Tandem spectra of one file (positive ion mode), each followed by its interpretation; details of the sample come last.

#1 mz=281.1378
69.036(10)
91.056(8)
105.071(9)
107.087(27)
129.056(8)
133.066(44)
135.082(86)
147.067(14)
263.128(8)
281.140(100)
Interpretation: Tentative composition C15H21O5+. The call may need more than this one scan. Retention time: 42 s.

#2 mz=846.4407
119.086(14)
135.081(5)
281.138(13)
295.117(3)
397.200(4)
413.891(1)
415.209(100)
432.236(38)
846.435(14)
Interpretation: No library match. No confident formula. By mass alone: 135.081 C9H11O+, 119.086 C9H11+. Retention time: 44 s.

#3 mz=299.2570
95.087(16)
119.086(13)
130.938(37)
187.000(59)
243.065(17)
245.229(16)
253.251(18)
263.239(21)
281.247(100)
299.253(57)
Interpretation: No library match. No confident formula. Losses from the precursor: H2O to 281.247, CH2O2 to 253.251. Retention time: 63 s.

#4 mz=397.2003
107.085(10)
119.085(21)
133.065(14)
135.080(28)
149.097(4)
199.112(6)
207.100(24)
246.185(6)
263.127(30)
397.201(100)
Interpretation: Tentative composition C24H29O5+. (p = 0.58). Retention time: 69 s.
Assigned peaks: 397.201 precursor | 263.127 C15H19O4+ | 207.100 C12H15O3+ | 199.112 C14H15O+ | 149.097 C10H13O+ | 135.080 C9H11O+ | 133.065 C9H9O+ | 119.085 C9H11+ | 107.085 C8H11+
Possible structures for C24H30O6 [M+H-H2O]+ (probability): Dimethyldibenzylidene sorbitol, Cc1ccc(C2OC3COC(c4ccc(C)c(C)c4)OC3C(C(O)CO)O2)cc1C 0.10 | Cc1cc(C)cc(C2OC3COC(c4cc(C)cc(C)c4)OC3C(C(O)CO)O2)c1 0.03 | something else 0.87

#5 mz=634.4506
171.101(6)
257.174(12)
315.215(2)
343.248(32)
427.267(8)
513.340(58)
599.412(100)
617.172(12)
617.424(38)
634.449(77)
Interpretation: Likely formula C33H60O10 ([M+NH4]+, ion C33H64NO10+). (p = 0.73). Retention time: 79 s.
Assigned peaks: 634.449 precursor | 617.424 C33H61O10+ loss of NH3 | 599.412 C33H59O9+ loss of H2O + NH3 | 343.248 C19H35O5+ | 257.174 C14H25O4+ | 171.101 C9H15O3+
Possible structures for C33H60O10 [M+NH4]+ (probability): CC(C)(CO)COC(=O)CCCCCCCC(=O)OCC(C)(C)COC(=O)CCCCCCCC(=O)OCC(C)(C)CO (in silico) 0.17 | something else 0.83

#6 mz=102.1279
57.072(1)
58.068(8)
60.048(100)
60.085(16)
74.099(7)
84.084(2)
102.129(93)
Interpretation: Tentative composition C6H16N+. Retention time: 81 s.

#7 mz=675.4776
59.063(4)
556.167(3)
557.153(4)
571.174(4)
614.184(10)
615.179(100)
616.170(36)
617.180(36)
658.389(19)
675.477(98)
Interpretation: Tentative composition C35H67N2O10+. Another ion of the same compound would help confirm this. Some main peaks are unassigned, so the spectrum may be mixed. Retention time: 82 s.

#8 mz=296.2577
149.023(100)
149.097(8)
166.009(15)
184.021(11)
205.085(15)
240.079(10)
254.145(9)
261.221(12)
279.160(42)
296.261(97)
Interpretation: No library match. No confident formula. Losses from the precursor: H2O + NH3 to 261.221. Retention time: 83 s.

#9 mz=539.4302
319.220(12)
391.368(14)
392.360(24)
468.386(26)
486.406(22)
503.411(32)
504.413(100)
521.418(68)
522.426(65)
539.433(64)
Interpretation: Tentative composition C32H59O6+. This scan alone may not settle the call. (p = 0.73). Retention time: 97 s.
Assigned peaks: 539.433 precursor | 522.426 C32H58O5+• | 521.418 C32H57O5+ loss of H2O | 503.411 C32H55O4+ loss of 2 H2O | 486.406 C32H54O3+•

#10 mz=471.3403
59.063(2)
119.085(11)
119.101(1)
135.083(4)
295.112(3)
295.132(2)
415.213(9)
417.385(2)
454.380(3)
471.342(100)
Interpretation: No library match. No confident formula. By mass alone: 119.085 C9H11+. Retention time: 105 s.

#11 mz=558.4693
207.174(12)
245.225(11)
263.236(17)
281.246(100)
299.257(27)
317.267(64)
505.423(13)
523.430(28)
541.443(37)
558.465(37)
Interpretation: Tentative composition C32H64NO6+. (p = 0.89). Retention time: 105 s.
Assigned peaks: 541.443 C32H61O6+ loss of NH3 | 505.423 C32H57O4+ loss of 2 H2O + NH3 | 317.267 C18H37O4+ | 299.257 C18H35O3+ | 281.246 C18H33O2+ | 263.236 C18H31O+ | 245.225 C18H29+ | 207.174 C14H23O+

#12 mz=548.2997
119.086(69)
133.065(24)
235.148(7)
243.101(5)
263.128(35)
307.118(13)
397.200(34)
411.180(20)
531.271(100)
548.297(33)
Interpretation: Likely formula C33H38O6 ([M+NH4]+, ion C33H42NO6+). (p = 0.89). Retention time: 125 s.
Assigned peaks: 548.297 precursor | 531.271 C33H39O6+ loss of NH3 | 411.180 C24H27O6+ | 397.200 C24H29O5+ | 307.118 C16H19O6+ | 263.128 C15H19O4+ | 243.101 C15H15O3+ | 235.148 C18H19+ | 133.065 C9H9O+ | 119.086 C9H11+

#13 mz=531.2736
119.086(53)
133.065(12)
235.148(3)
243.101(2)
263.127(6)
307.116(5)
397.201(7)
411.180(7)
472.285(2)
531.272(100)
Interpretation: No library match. Formula candidates: C33H39O6+ 0.42. By mass alone: 119.086 C9H11+. Retention time: 130 s.

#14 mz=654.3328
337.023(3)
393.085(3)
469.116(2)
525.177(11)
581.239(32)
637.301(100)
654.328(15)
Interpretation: Tentative composition C33H54NO8P2+. (p = 0.51). Retention time: 149 s.
Assigned peaks: 654.328 precursor | 637.301 C33H51O8P2+ loss of NH3 | 581.239 C29H43O8P2+ loss of C4H11N | 525.177 C25H35O8P2+
Possible structures for C33H50O8P2 [M+NH4]+ (probability): CC(C)(C)c1ccc(OP2(=O)OCC3(CO2)COP(=O)(Oc2ccc(C(C)(C)C)cc2C(C)(C)C)OC3)c(C(C)(C)C)c1 0.38 | something else 0.62

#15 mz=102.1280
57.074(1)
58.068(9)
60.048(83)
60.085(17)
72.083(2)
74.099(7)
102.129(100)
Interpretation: Tentative composition C6H16N+. Retention time: 175 s.

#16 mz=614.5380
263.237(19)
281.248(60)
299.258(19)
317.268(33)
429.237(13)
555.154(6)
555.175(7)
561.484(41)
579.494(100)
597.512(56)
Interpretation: Likely formula C36H68O6 ([M+NH4]+, ion C36H72NO6+). (p = 0.86). Retention time: 179 s.
Assigned peaks: 597.512 C36H69O6+ loss of NH3 | 579.494 C36H67O5+ loss of H2O + NH3 | 561.484 C36H65O4+ loss of 2 H2O + NH3 | 317.268 C18H37O4+ | 299.258 C18H35O3+ | 281.248 C18H33O2+ | 263.237 C18H31O+

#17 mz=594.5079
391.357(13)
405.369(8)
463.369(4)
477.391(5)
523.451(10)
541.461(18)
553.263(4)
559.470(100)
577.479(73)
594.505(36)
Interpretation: Likely formula C36H64O5 ([M+NH4]+, ion C36H68NO5+). (p = 0.86). Retention time: 182 s.
Assigned peaks: 594.505 precursor | 577.479 C36H65O5+ loss of NH3 | 559.470 C36H63O4+ loss of H2O + NH3 | 541.461 C36H61O3+ loss of 2 H2O + NH3 | 523.451 C36H59O2+ loss of H9NO3 | 477.391 C30H53O4+ | 391.357 C26H47O2+

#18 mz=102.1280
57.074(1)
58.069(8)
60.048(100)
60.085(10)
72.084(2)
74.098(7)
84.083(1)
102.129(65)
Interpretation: Tentative composition C6H16N+. Retention time: 186 s.

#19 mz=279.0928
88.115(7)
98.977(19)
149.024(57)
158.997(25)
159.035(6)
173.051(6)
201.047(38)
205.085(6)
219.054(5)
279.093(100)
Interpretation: The ion is C18H16OP+. Retention time: 199 s.

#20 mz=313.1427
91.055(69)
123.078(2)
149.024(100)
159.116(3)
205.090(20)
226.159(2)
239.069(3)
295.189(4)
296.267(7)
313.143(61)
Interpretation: Likely Benzyl butyl phthalate, CCCCOC(=O)c1ccccc1C(=O)OCc1ccccc1 or a close isomer (C19H20O4, [M+H]+). (p = 0.81). Retention time: 204 s.
Assigned peaks: 313.143 precursor | 149.024 C8H5O3+ | 91.055 C7H7+
Possible structures for C19H20O4 [M+H]+ (probability): Benzyl butyl phthalate, CCCCOC(=O)c1ccccc1C(=O)OCc1ccccc1 0.45 | something else 0.55

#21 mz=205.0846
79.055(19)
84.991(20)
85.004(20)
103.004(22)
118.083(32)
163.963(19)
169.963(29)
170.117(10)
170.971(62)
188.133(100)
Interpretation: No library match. No confident formula. By mass alone: 103.004 C3H3O4+, 79.055 C6H7+. Retention time: 209 s.

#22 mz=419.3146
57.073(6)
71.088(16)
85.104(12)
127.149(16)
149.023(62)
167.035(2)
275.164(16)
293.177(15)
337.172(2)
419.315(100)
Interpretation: Tentative composition C26H43O4+. The call may need more than this one scan. (p = 0.73). Retention time: 275 s.
Assigned peaks: 419.315 precursor | 275.164 C17H23O3+ | 149.023 C8H5O3+ | 127.149 C9H19+

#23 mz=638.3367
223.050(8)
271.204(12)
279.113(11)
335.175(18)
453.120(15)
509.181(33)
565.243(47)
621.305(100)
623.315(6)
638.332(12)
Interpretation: Tentative composition C33H54NO7P2+. Another ion of the same compound would help confirm this. Retention time: 283 s.

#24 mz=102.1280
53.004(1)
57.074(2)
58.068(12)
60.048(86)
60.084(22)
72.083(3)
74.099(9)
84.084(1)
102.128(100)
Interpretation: Tentative composition C6H16N+. Some main peaks are unassigned, so the spectrum may be mixed. Retention time: 295 s.

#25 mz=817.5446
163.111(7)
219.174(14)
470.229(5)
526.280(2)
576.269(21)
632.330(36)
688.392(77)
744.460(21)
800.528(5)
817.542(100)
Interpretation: Tentative composition C48H73N4O7+. This scan alone may not settle the call. (p = 0.71). Retention time: 303 s.
Assigned peaks: 817.542 precursor | 744.460 C44H62N3O7+ loss of C4H11N | 688.392 C40H54N3O7+ | 632.330 C36H46N3O7+ | 576.269 C32H38N3O7+ | 470.229 C25H32N3O6+ | 219.174 C15H23O+ | 163.111 C11H15O+

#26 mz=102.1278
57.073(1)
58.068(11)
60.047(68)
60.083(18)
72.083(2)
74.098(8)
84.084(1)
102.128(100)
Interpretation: Tentative composition C6H16N+. Retention time: 306 s.

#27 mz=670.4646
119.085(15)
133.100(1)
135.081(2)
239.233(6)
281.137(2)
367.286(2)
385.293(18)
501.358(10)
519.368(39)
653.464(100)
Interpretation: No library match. Formula candidates: C40H64NO7+ 0.22. By mass alone: 119.085 C9H11+. Retention time: 307 s.

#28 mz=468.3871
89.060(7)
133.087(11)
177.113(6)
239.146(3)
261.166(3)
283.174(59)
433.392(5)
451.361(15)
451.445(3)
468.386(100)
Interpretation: Tentatively Hexaethylene glycol monododecyl ether, CCCCCCCCCCCCOCCOCCOCCOCCOCCOCCO or a related isomer (C24H50O7, [M+NH4]+). Class: Organooxygen compounds. (p = 0.51). Retention time: 325 s.
Assigned peaks: 468.386 precursor | 451.361 C24H51O7+ loss of NH3 | 283.174 C12H27O7+
Possible structures for C24H50O7 [M+NH4]+ (probability): Hexaethylene glycol monododecyl ether, CCCCCCCCCCCCOCCOCCOCCOCCOCCOCCO 0.27 | CCCCCCCCCCC(C)OCCOCCOCCOCCOCCOCCO (in silico) 0.04 | CCCCCCCC(CCCC)OCCOCCOCCOCCOCCOCCO 0.03 | something else 0.66

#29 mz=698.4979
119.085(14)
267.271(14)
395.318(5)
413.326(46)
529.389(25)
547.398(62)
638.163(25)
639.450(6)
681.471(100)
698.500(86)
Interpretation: Tentative composition C42H68NO7+. (p = 0.64). Retention time: 351 s.
Assigned peaks: 698.500 precursor | 681.471 C42H65O7+ loss of NH3 | 547.398 C33H55O6+ | 529.389 C33H53O5+ | 413.326 C24H45O5+ | 119.085 C9H11+
Possible structures for C42H64O7 [M+NH4]+ (probability): CCCCCCCCCCCCCCCCCC(=O)OCC(O)C1OC(c2ccc(C)c(C)c2)OC2COC(c3ccc(C)c(C)c3)OC21 0.23 | something else 0.77

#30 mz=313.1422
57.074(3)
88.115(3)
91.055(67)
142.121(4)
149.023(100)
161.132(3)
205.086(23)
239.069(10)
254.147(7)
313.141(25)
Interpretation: Likely Benzyl butyl phthalate, CCCCOC(=O)c1ccccc1C(=O)OCc1ccccc1 or a close isomer (C19H20O4, [M+H]+). Class: Benzene and substituted derivatives. (p = 0.81). Retention time: 474 s.
Assigned peaks: 313.141 precursor | 239.069 C15H11O3+ loss of C4H10O | 205.086 C12H13O3+ | 149.023 C8H5O3+ | 91.055 C7H7+
Possible structures for C19H20O4 [M+H]+ (probability): Benzyl butyl phthalate, CCCCOC(=O)c1ccccc1C(=O)OCc1ccccc1 0.45 | something else 0.55

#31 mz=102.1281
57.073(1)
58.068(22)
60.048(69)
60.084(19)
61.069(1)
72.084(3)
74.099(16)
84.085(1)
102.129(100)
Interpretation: Tentative composition C6H16N+. Some main peaks are unassigned, so the spectrum may be mixed. Retention time: 508 s.

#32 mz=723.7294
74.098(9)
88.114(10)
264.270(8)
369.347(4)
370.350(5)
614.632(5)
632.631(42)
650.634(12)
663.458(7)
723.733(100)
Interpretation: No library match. Formula candidates: C46H95N2O3+ 0.09. Retention time: 536 s.

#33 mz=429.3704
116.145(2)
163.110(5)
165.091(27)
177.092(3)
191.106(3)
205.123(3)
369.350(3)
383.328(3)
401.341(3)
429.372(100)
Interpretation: The ion is C29H49O2+. This scan alone may not settle the call. (p = 0.96). Retention time: 664 s.
Assigned peaks: 429.372 precursor | 401.341 C27H45O2+ loss of C2H4 | 383.328 C27H43O+ loss of C2H6O | 369.350 C27H45+ loss of C2H4O2 | 205.123 C13H17O2+ | 191.106 C12H15O2+ | 177.092 C11H13O2+ | 165.091 C10H13O2+

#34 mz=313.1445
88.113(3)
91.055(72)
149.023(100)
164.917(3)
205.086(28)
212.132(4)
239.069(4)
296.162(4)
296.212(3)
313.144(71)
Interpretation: Likely Benzyl butyl phthalate, CCCCOC(=O)c1ccccc1C(=O)OCc1ccccc1 or a close isomer (C19H20O4, [M+H]+). Class: Benzene and substituted derivatives. (p = 0.80). Retention time: 1074 s.
Assigned peaks: 313.144 precursor | 239.069 C15H11O3+ loss of C4H10O | 205.086 C12H13O3+ | 149.023 C8H5O3+ | 91.055 C7H7+
Possible structures for C19H20O4 [M+H]+ (probability): Benzyl butyl phthalate, CCCCOC(=O)c1ccccc1C(=O)OCc1ccccc1 0.44 | something else 0.56

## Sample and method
Organism: Homo sapiens
Study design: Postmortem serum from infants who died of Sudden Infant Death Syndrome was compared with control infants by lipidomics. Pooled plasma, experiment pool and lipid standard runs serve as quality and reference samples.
Material: postmortem serum
Clinical group: Sudden Infant Death Syndrome
Method: positive mode
Title: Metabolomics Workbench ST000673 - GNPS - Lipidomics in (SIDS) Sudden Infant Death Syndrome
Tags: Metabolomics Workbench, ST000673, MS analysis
